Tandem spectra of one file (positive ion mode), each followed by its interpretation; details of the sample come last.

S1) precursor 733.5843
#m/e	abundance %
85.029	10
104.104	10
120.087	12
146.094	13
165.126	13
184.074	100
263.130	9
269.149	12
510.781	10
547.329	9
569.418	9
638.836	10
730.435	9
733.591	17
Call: Best ion formula, uncertain: C40H82N2O7P+. Confidence 0.74. RT = 9.7 min.
Assigned peaks: 733.591: precursor; 269.149: C13H21N2O4+; 184.074: C5H15NO4P+

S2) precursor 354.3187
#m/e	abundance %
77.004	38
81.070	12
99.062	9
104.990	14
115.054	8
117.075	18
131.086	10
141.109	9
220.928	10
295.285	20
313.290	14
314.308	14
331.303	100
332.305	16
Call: Small ions: 115.054 C9H7+, 81.070 C6H9+. No confident formula. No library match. RT = 9.8 min

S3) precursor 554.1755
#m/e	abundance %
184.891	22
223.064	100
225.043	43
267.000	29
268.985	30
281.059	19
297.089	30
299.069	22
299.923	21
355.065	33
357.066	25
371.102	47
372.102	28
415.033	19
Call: Likely siloxane background ion. A better scan would help confirm this. Confidence 0.93. RT = 9.9 min

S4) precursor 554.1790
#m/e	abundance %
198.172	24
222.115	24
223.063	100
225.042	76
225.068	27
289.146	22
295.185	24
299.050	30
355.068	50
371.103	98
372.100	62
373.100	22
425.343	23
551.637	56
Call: Likely siloxane background ion. A better scan would help confirm this. Confidence 0.92. RT = 9.9 min

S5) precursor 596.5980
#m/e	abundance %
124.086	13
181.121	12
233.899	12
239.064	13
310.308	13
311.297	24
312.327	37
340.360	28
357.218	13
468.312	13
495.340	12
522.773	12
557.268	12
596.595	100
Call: Best ion formula, uncertain: C38H78NO3+. RT = 10.0 min

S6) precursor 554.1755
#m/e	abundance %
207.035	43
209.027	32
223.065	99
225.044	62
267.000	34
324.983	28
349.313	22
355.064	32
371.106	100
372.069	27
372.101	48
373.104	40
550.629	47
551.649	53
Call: Likely siloxane background ion. A better scan would help confirm this. Confidence 0.93. RT = 10.0 min

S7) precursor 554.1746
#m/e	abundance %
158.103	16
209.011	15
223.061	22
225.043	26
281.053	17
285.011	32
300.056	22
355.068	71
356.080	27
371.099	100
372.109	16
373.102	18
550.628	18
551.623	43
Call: No confident formula. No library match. RT = 10.0 min

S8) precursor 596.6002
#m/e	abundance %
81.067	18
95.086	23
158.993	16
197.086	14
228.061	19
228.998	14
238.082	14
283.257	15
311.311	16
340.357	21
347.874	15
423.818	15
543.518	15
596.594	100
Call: Best ion formula, uncertain: C38H78NO3+. A better scan would help confirm this. Some main peaks are unassigned, so the spectrum may be mixed. RT = 10.0 min

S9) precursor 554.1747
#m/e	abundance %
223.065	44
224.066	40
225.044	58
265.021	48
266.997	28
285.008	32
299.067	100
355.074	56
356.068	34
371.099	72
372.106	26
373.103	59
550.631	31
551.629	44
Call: Likely siloxane background ion. A better scan would help confirm this. Confidence 0.93. RT = 10.0 min

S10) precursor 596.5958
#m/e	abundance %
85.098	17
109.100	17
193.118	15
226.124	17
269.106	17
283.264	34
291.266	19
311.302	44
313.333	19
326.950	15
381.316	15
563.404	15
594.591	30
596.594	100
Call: Best ion formula, uncertain: C38H78NO3+. A better scan would help confirm this. Some main peaks are unassigned, so the spectrum may be mixed. RT = 10.0 min

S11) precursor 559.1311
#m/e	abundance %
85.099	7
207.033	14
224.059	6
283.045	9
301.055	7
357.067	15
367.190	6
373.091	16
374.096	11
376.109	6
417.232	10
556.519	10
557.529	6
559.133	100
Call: No confident formula. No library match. RT = 10.1 min

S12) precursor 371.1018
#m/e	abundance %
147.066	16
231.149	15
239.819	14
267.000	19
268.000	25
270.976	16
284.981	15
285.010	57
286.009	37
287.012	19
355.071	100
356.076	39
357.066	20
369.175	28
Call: Likely siloxane background ion. A better scan would help confirm this. Confidence 0.93. RT = 10.1 min

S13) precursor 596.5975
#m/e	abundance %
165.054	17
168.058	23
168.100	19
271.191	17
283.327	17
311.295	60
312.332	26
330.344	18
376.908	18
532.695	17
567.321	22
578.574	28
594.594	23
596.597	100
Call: Best ion formula, uncertain: C38H78NO3+. Some main peaks are unassigned, so the spectrum may be mixed. RT = 10.1 min

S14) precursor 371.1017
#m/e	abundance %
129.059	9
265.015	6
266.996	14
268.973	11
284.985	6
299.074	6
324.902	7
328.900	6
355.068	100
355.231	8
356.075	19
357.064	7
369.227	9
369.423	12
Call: Likely siloxane background ion. A better scan would help confirm this. Confidence 0.93. RT = 10.1 min

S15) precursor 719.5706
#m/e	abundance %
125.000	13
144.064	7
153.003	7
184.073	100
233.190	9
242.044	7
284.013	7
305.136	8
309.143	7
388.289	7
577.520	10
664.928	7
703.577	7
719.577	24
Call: Best ion formula, uncertain: C39H80N2O7P+. Confidence 0.57. RT = 10.2 min.
Assigned peaks: 719.577: precursor; 233.190: C16H25O+; 184.073: C5H15NO4P+; 125.000: C2H6O4P+

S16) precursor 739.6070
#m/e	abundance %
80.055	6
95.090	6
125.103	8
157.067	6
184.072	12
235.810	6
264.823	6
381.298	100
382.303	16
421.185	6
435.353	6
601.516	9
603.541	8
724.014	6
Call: Best ion formula, uncertain: C42H84NaO8+. A better scan would help confirm this. Confidence 0.86. RT = 10.3 min.
Assigned peaks: 601.516: C39H69O4+

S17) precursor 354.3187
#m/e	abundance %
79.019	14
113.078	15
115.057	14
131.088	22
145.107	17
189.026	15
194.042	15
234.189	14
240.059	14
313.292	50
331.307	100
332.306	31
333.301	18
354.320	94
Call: Small ions: 145.107 C5H13N4O+. No confident formula. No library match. RT = 10.4 min

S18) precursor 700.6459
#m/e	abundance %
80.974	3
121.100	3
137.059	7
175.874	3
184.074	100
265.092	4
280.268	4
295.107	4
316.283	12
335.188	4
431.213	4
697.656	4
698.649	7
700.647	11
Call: Tentative formulas, best first: C42H86NO6+ 0.86. Assuming C42H86NO6+: assigned ions: 316.283 C18H38NO3+, 137.059 C8H9O2+. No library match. RT = 10.4 min

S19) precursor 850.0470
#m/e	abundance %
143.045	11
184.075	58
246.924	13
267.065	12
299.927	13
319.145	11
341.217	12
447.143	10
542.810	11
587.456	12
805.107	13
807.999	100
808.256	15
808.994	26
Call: Mass differences fit C3H6 to 807.999. Small ions: 143.045 C5H7N2O3+. No confident formula. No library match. RT = 10.4 min

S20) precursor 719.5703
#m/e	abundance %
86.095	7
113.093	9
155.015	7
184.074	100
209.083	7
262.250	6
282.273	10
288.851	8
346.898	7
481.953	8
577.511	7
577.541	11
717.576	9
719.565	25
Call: Best ion formula, uncertain: C39H80N2O7P+. Confidence 0.81. RT = 10.4 min.
Assigned peaks: 719.565: precursor; 577.541: C33H74N2O3P+; 184.074: C5H15NO4P+

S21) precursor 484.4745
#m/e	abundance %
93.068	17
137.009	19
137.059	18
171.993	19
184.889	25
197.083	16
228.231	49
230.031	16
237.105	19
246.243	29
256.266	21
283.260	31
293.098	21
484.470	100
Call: No confident formula. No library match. RT = 10.4 min

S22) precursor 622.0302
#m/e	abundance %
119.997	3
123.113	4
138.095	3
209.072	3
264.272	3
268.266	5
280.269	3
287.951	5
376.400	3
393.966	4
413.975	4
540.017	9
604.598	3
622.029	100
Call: No confident formula. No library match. RT = 10.4 min

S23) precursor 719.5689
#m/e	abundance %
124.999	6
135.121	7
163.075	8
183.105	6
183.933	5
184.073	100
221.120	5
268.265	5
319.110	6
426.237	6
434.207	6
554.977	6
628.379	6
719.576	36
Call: Best ion formula, uncertain: C39H80N2O7P+. Confidence 0.57. RT = 10.4 min.
Assigned peaks: 719.576: precursor; 184.073: C5H15NO4P+; 163.075: C10H11O2+; 124.999: C2H6O4P+

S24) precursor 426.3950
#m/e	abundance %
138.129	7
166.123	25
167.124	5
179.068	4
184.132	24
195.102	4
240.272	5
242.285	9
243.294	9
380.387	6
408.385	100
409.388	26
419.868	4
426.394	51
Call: Composition C26H52NO3+; not identified further. A better scan would help confirm this. Confidence 0.95. RT = 10.5 min.
Assigned peaks: 426.394: precursor; 408.385: C26H50NO2+ loss of H2O; 380.387: C25H50NO+ loss of CH2O2; 242.285: C16H36N+; 184.132: C10H18NO2+; 166.123: C10H16NO+

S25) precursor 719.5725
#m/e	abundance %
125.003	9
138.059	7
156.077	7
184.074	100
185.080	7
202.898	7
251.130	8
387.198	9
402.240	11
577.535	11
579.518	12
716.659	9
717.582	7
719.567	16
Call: Best ion formula, uncertain: C39H80N2O7P+. A better scan would help confirm this. Confidence 0.76. RT = 10.5 min.
Assigned peaks: 719.567: precursor; 184.074: C5H15NO4P+

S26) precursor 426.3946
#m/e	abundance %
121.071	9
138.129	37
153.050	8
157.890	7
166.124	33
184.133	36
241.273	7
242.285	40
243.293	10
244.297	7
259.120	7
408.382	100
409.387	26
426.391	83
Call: Composition C26H52NO3+; not identified further. A better scan would help confirm this. Confidence 0.96. RT = 10.5 min.
Assigned peaks: 426.391: precursor; 408.382: C26H50NO2+ loss of H2O; 242.285: C16H36N+; 184.133: C10H18NO2+

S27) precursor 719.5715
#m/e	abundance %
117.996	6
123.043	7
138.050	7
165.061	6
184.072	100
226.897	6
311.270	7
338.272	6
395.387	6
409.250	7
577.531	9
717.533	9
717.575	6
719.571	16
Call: Tentatively the lipid SM 34:1;O3 (C39H79N2O7P, [M+H]+). Confidence 0.57. RT = 10.5 min.
Assigned peaks: 719.571: precursor; 395.387: C26H51O2+; 311.270: C18H35N2O2+; 184.072: C5H15NO4P+

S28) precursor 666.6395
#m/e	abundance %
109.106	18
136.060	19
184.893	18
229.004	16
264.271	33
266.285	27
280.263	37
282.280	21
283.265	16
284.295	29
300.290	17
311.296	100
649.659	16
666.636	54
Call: Best ion formula, uncertain: C42H84NO4+. RT = 10.5 min

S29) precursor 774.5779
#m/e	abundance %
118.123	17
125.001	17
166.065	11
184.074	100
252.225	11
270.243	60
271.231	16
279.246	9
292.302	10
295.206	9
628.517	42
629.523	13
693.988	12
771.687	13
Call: Mass differences fit C6H10O4 to 628.517. Small ions: 118.123 C6H16NO+. No confident formula. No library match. RT = 10.5 min

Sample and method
MS platform: maXis 4G
Run details: method: maXis 4G LC-MS; run type: blank
Project: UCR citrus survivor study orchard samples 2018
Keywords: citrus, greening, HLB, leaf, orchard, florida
